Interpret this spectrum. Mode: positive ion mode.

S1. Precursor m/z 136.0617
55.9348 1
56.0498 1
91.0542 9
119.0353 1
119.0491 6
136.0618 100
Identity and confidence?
The ion is C5H6N5+. RT 3.6 min.

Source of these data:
Organism: Homo sapiens
Material: vaginal fluid
Method: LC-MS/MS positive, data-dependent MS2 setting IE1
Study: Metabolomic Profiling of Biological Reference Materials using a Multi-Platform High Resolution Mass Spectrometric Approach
Keywords: Metabolomics, Biofluid
